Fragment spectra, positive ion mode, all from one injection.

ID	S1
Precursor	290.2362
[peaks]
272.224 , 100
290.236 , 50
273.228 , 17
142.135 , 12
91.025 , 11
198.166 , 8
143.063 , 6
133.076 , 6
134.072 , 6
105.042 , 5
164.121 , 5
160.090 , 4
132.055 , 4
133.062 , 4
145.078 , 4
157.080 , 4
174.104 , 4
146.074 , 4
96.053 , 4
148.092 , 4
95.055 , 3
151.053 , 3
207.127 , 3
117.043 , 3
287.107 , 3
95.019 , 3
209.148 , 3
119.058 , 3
Precursor loses H2O to 272.224. Eluted at 31 s.

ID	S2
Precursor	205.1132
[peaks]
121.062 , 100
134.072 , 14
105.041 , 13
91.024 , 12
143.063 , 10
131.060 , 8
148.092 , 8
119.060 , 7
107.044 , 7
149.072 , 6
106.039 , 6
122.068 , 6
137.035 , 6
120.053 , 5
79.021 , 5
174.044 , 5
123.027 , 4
Unknown. Eluted at 25 s.

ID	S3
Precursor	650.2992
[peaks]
650.299 , 100 <C32H45N5NaO6S+ precursor>
544.220 , 1 <C24H35N5NaO6S+>
390.139 , 1
611.108 , 1
334.126 , 1
594.271 , 1 <C29H41N5NaO5S+ (C3H4O lost)>
440.107 , 1
404.122 , 1 <C20H19N3NaO5+>
523.196 , 1
Tentative composition C32H45N5NaO6S+. A better scan would help confirm this. Eluted at 122 s.
Chance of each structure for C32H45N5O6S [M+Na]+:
  Ulongamide A, CCCC1NC(=O)c2csc(n2)C(C)NC(=O)C(C(C)C)N(C)C(=O)C(Cc2ccccc2)N(C)C(=O)C(C)OC(=O)C1C, p=25%
  guineamide B, CC1NC(=O)C(Cc2ccccc2)N(C)C(=O)C(C(C)C)N(C)C(=O)C(C(C)C)OC(=O)C(C)C(C)NC(=O)c2csc1n2, p=5%
  none of these, p=70%

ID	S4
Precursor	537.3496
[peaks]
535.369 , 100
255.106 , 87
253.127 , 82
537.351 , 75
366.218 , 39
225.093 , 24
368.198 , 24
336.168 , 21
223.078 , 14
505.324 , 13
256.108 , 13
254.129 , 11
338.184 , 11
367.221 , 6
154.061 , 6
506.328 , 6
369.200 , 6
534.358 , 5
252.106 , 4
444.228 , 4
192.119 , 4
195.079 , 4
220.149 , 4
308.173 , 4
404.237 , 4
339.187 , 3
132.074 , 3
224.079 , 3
Precursor loses CH4O to 505.324. Small ions: 154.061 C6H8N3O2+. Eluted at 53 s.

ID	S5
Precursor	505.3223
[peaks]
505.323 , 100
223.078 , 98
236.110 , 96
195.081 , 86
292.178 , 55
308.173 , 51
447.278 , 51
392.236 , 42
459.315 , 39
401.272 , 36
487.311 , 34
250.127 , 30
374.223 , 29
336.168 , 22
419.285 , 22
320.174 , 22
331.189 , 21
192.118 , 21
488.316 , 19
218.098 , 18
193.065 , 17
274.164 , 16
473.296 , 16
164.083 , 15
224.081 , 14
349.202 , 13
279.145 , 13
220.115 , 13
Precursor loses H2O to 487.311, CH4O to 473.296, CH2O2 to 459.315. Ranked ion formulas (unconfirmed): C27H45N4O3S+ (score 0.16, explains 78%). Eluted at 103 s.

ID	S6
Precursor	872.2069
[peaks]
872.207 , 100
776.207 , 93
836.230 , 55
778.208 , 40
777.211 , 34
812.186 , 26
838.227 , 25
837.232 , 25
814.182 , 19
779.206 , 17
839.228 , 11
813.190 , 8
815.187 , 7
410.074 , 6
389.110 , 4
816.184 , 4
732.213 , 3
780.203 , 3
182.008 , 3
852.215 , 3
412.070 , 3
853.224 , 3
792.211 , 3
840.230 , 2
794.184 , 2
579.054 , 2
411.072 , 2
Precursor loses HCl to 836.230, C2H4O2 to 812.186. Eluted at 97 s.

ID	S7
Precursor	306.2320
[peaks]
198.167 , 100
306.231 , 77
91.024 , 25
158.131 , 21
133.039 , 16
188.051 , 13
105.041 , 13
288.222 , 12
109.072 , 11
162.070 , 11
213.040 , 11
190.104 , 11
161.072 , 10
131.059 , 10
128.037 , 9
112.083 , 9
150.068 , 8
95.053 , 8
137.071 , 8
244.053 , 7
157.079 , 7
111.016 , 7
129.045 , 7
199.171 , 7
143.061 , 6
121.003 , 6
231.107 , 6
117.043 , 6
Precursor loses H2O to 288.222. Eluted at 28 s.

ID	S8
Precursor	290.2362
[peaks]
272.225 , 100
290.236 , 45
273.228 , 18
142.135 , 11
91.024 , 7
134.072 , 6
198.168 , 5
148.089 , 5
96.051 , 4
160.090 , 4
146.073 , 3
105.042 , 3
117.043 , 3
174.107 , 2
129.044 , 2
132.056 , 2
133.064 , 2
Precursor loses H2O to 272.225. Eluted at 28 s.

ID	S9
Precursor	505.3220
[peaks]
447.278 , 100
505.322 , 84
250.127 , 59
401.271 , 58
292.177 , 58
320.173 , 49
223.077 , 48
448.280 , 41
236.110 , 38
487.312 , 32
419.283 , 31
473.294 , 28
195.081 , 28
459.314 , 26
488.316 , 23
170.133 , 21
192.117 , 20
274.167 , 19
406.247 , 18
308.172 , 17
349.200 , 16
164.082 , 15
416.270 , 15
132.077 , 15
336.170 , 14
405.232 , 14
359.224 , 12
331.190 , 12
Precursor loses CH4O to 473.294. Eluted at 84 s.

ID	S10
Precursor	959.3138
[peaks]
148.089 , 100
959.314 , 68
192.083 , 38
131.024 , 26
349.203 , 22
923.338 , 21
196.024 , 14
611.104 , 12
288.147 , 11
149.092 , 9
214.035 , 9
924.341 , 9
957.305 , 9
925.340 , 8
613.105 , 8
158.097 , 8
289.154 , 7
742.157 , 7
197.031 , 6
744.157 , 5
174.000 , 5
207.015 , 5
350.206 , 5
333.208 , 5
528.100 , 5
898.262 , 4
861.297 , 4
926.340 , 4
Precursor loses HCl to 923.338. Small ions: 158.097 C11H12N+. Eluted at 45 s.

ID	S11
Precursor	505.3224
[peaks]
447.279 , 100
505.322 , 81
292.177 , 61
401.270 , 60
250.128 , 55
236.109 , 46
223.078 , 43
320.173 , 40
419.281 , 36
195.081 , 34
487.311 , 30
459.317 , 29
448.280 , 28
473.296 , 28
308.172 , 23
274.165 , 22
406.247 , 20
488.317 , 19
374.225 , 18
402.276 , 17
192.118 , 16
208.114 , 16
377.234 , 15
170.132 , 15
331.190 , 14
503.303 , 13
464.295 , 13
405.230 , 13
Precursor loses H2O to 487.311, CH4O to 473.296, CH2O2 to 459.317. Eluted at 86 s.

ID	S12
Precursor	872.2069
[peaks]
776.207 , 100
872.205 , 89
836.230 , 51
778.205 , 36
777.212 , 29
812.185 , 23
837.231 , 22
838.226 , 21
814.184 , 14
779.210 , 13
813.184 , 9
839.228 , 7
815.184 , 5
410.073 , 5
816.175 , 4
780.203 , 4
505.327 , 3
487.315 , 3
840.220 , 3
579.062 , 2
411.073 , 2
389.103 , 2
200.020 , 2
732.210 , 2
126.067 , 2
Precursor loses HCl to 836.230, C2H4O2 to 812.185. Eluted at 101 s.

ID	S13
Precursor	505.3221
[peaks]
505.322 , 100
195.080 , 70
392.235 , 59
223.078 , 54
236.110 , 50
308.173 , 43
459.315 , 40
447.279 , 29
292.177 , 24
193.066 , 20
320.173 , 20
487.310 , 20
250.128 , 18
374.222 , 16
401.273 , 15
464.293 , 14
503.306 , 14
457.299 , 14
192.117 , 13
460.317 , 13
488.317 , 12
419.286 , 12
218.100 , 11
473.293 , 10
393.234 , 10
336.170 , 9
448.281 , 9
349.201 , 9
Precursor loses H2O to 487.310, CH2O2 to 459.315. Eluted at 100 s.

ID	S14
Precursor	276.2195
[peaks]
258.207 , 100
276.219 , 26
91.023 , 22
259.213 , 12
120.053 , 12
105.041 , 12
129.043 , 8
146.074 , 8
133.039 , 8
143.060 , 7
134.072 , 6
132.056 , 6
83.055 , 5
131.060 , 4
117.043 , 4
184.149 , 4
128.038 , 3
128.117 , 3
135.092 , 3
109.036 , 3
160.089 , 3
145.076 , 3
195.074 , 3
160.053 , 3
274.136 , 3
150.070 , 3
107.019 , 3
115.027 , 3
Precursor loses H2O to 258.207. Eluted at 26 s.

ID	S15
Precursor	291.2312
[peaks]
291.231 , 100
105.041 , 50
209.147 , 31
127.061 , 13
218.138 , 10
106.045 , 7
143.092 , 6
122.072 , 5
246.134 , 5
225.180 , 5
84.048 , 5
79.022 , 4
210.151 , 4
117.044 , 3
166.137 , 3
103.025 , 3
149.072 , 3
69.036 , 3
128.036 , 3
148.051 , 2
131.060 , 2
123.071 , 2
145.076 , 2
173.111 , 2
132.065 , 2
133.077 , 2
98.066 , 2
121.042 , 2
Small ions: 122.072 C6H8N3+. Eluted at 37 s.

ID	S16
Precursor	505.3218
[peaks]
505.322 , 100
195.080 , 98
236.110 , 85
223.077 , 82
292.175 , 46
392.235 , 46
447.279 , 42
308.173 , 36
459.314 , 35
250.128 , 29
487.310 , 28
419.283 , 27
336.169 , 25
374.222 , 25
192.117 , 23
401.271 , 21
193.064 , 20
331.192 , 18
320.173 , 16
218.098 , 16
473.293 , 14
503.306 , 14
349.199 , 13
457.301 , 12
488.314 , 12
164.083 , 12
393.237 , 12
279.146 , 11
Precursor loses H2O to 487.310. Eluted at 102 s.

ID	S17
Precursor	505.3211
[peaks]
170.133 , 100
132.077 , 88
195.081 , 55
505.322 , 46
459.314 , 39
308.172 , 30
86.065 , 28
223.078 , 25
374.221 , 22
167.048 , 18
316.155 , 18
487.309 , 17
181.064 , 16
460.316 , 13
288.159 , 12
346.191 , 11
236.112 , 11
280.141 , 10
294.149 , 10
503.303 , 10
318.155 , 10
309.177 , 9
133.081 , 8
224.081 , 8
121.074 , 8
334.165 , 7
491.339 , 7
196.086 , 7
Precursor loses H2O to 487.309, CH2O2 to 459.314. Eluted at 78 s.

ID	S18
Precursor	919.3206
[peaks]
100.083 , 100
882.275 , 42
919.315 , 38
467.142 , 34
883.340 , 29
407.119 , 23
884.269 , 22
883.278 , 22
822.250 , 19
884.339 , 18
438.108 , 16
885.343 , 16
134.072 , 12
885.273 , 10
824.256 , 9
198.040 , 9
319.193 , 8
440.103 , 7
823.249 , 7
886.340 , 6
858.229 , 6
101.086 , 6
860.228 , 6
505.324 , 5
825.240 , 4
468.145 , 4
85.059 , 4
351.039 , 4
Precursor loses HCl to 883.340. Small ions: 134.072 C7H8N3+. Eluted at 114 s.

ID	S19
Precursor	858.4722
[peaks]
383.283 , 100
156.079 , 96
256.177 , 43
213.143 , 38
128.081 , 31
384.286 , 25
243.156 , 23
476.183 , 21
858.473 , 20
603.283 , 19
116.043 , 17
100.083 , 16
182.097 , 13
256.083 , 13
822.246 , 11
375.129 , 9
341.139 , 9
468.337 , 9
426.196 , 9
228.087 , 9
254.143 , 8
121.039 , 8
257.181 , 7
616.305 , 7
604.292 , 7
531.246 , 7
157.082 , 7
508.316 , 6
Small ions: 128.081 C5H10N3O+. Eluted at 126 s.

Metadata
Organism or sample type: Moorena bouillonii
Instrument: impact HD
Run details: extract: dichloromethane-methanol (2:1); setting: Paracel Islands; latitude and longitude as deposited: 16.85 N, 112.35 E; material: cyanobacterial biomass; shrimp association: shrimp
Dataset: Moorena bouillonii extracts
